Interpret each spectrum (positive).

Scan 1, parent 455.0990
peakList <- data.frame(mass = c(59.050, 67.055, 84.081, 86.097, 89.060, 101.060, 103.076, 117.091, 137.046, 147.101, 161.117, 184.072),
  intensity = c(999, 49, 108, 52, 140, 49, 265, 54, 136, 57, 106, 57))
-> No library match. No confident formula. Small ions: 89.060 C4H9O2+, 86.097 C5H12N+, 84.081 C5H10N+, 59.050 C3H7O+. Eluted at 273 s.

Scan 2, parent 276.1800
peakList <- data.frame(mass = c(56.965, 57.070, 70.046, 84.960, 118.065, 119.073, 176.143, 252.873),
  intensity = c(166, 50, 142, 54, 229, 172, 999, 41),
  assignment = c(NA, "C4H9+", NA, NA, "C8H8N+", NA, "C12H18N+", NA))
-> Ion formula probably C13H26NO5+. A better scan would help confirm this. Eluted at 277 s.

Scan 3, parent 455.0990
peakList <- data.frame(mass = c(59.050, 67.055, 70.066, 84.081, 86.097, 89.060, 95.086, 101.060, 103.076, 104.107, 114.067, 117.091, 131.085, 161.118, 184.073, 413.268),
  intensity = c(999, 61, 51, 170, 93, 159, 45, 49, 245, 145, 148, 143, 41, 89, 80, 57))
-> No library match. No confident formula. Small ions: 104.107 C5H14NO+, 89.060 C4H9O2+, 86.097 C5H12N+, 84.081 C5H10N+, 70.066 C4H8N+, 67.055 C5H7+, 59.050 C3H7O+. Eluted at 272 s.

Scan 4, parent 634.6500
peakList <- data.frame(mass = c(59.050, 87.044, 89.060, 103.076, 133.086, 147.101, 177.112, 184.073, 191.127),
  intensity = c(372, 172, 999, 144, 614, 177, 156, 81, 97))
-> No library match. No confident formula. Small ions: 89.060 C4H9O2+, 87.044 C4H7O2+, 59.050 C3H7O+. Eluted at 273 s.

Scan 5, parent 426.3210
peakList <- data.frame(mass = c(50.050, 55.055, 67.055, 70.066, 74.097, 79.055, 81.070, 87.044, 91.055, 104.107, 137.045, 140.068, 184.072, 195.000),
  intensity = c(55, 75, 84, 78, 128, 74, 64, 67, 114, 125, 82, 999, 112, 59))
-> Ion formula probably C24H44NO5+. A better scan would help confirm this. Some main peaks are unassigned, so the spectrum may be mixed. Eluted at 280 s.

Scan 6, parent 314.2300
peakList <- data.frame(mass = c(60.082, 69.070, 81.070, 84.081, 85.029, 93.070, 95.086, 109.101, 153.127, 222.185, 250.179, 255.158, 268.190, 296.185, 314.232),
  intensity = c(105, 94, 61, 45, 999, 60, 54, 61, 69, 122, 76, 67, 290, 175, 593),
  assignment = c("C3H10N+", "C5H9+", "C6H9+", "C5H10N+", "C4H5O2+", "C7H9+", "C7H11+", "C8H13+", "C10H17O+", "C14H24NO+", "C15H24NO2+", "C14H23O4+", "C15H26NO3+", NA, "precursor"))
-> Ion formula probably C17H32NO4+. Eluted at 272 s.

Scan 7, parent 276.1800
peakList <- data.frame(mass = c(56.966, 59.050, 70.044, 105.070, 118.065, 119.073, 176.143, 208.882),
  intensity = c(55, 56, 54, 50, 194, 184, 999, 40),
  assignment = c(NA, "C3H7O+", NA, "C8H9+", "C8H8N+", NA, "C12H18N+", NA))
-> Ion formula probably C13H26NO5+. A better scan would help confirm this. Eluted at 278 s.

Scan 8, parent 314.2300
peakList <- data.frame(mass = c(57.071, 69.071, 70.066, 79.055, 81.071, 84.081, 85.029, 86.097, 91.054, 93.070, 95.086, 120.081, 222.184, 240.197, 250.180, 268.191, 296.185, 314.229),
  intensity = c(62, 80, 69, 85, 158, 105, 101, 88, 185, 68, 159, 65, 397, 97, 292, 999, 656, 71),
  assignment = c("C4H9+", "C5H9+", "C4H8N+", "C6H7+", "C6H9+", "C5H10N+", "C4H5O2+", "C5H12N+", "C7H7+", "C7H9+", "C7H11+", "C8H10N+", "C14H24NO+", "C14H26NO2+", "C15H24NO2+", "C15H26NO3+", NA, NA))
-> Ion formula probably C17H32NO4+. A better scan would help confirm this. Eluted at 270 s.

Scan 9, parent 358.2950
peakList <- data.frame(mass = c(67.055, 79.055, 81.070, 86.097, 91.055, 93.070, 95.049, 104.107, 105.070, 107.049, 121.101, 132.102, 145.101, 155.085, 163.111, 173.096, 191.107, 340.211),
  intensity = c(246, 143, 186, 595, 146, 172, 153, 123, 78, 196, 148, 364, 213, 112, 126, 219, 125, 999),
  assignment = c("C5H7+", "C6H7+", "C6H9+", "C5H12N+", "C7H7+", "C7H9+", "C6H7O+", "C5H14NO+", "C8H9+", "C7H7O+", "C9H13+", "C6H14NO2+", "C11H13+", "C12H11+", "C11H15O+", "C12H13O+", "C12H15O2+", NA))
-> Ion formula probably C20H40NO4+. A better scan would help confirm this. Eluted at 280 s.

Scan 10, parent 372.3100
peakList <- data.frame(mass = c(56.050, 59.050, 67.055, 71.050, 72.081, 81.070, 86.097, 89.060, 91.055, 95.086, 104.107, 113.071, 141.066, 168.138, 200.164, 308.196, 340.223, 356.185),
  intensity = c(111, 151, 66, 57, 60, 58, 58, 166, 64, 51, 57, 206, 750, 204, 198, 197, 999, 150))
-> Ion formula probably C21H42NO4+. A better scan would help confirm this. Eluted at 274 s.

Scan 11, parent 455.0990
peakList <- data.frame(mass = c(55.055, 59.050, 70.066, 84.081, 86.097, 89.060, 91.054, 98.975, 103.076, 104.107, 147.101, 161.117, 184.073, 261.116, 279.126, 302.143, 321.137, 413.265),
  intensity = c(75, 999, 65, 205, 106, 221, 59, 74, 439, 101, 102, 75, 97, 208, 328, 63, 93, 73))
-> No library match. No confident formula. Small ions: 104.107 C5H14NO+, 91.054 C7H7+, 89.060 C4H9O2+, 86.097 C5H12N+, 84.081 C5H10N+, 70.066 C4H8N+, 59.050 C3H7O+, 55.055 C4H7+. Eluted at 276 s.

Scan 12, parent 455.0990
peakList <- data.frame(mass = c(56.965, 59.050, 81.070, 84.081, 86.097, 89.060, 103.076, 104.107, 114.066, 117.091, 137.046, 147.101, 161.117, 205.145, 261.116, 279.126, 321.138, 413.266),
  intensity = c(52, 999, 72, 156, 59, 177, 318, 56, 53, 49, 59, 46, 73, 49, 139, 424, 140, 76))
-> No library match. No confident formula. Small ions: 104.107 C5H14NO+, 89.060 C4H9O2+, 86.097 C5H12N+, 84.081 C5H10N+, 81.070 C6H9+, 59.050 C3H7O+. Eluted at 275 s.

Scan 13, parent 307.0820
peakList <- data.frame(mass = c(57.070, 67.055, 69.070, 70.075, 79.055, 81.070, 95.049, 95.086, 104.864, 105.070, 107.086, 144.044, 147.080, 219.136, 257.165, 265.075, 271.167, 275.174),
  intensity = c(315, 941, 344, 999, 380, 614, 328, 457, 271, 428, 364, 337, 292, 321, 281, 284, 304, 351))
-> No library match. No confident formula. Small ions: 107.086 C8H11+, 95.086 C7H11+, 81.070 C6H9+, 79.055 C6H7+, 69.070 C5H9+, 67.055 C5H7+, 57.070 C4H9+. Eluted at 276 s.

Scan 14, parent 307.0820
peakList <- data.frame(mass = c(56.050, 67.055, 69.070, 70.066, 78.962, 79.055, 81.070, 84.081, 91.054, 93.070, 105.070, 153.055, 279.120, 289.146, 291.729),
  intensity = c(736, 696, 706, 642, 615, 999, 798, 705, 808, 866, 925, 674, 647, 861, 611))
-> Ion formula probably C16H11N4O3+. This spectrum alone may not be enough to confirm it. Eluted at 270 s.

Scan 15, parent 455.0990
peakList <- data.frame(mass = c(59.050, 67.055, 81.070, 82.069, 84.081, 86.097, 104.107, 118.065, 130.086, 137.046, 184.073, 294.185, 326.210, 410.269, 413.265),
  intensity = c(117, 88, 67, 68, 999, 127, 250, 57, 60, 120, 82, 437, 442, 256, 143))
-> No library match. No confident formula. Small ions: 104.107 C5H14NO+, 86.097 C5H12N+, 84.081 C5H10N+, 81.070 C6H9+, 67.055 C5H7+, 59.050 C3H7O+. Eluted at 269 s.

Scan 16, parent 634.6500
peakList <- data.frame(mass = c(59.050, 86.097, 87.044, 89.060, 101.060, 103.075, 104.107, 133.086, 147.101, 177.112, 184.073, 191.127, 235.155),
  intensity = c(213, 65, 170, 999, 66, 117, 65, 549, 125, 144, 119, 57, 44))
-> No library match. No confident formula. Small ions: 104.107 C5H14NO+, 89.060 C4H9O2+, 87.044 C4H7O2+, 86.097 C5H12N+, 59.050 C3H7O+. Eluted at 274 s.

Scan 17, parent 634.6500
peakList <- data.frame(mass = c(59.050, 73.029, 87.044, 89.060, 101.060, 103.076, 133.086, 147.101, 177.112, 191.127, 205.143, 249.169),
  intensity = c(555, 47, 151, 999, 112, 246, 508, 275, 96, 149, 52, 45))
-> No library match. No confident formula. Small ions: 89.060 C4H9O2+, 87.044 C4H7O2+, 59.050 C3H7O+. Eluted at 271 s.

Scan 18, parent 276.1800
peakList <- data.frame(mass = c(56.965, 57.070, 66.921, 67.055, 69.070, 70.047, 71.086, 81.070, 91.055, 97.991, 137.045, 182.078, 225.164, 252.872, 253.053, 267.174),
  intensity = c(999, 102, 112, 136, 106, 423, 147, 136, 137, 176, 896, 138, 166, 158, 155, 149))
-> Ion formula probably C13H26NO5+. This spectrum alone may not be enough to confirm it. Eluted at 273 s.

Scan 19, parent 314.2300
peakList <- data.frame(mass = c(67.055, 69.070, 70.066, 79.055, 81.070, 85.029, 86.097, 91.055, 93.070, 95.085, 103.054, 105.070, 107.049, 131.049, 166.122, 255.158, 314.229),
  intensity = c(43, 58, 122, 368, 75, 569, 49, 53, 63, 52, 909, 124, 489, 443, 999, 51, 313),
  assignment = c("C5H7+", "C5H9+", "C4H8N+", "C6H7+", "C6H9+", "C4H5O2+", "C5H12N+", "C7H7+", "C7H9+", "C7H11+", "C8H7+", "C8H9+", "C7H7O+", "C9H7O+", "C10H16NO+", "C14H23O4+", NA))
-> Ion formula probably C17H32NO4+. A better scan would help confirm this. Eluted at 279 s.

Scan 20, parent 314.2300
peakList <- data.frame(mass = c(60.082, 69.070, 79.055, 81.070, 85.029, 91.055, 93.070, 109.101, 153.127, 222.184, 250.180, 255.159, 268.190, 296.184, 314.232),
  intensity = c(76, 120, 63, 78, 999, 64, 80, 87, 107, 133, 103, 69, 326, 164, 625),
  assignment = c("C3H10N+", "C5H9+", "C6H7+", "C6H9+", "C4H5O2+", "C7H7+", "C7H9+", "C8H13+", "C10H17O+", "C14H24NO+", "C15H24NO2+", "C14H23O4+", "C15H26NO3+", NA, "precursor"))
-> Ion formula probably C17H32NO4+. Eluted at 273 s.

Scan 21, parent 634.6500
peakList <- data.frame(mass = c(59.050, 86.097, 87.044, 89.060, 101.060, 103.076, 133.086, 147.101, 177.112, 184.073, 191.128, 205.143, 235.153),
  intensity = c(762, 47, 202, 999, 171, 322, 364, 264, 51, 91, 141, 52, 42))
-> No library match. No confident formula. Small ions: 89.060 C4H9O2+, 87.044 C4H7O2+, 59.050 C3H7O+. Eluted at 268 s.

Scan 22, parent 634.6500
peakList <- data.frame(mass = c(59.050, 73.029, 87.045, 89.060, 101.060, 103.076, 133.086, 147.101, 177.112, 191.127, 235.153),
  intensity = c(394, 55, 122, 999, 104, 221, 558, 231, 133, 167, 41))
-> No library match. No confident formula. Small ions: 89.060 C4H9O2+, 87.045 C4H7O2+, 73.029 C3H5O2+, 59.050 C3H7O+. Eluted at 272 s.

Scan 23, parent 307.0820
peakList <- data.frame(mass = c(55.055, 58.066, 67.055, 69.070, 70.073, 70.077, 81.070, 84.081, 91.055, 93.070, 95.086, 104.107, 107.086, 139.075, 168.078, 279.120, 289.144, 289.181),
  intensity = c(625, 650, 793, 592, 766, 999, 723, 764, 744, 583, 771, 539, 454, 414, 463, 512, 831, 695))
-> Ion formula probably C16H11N4O3+. This spectrum alone may not be enough to confirm it. Eluted at 268 s.

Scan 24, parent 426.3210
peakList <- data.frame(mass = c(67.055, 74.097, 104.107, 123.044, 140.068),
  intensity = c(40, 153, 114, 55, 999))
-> Ion formula probably C24H44NO5+. A better scan would help confirm this. Some main peaks are unassigned, so the spectrum may be mixed. Eluted at 279 s.

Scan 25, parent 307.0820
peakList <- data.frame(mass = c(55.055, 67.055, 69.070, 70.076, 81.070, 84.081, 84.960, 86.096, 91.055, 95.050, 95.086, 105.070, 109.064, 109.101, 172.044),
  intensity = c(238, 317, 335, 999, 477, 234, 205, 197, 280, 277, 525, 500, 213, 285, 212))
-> Ion formula probably C16H11N4O3+. This spectrum alone may not be enough to confirm it. Eluted at 273 s.

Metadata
Sample origin: Papio
Instrument: Q Exactive
Preparation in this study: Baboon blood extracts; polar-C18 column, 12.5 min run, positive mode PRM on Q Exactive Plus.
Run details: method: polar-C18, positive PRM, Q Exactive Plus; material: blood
Study: Massive UTEP BB Pos PRM 04192019
Repository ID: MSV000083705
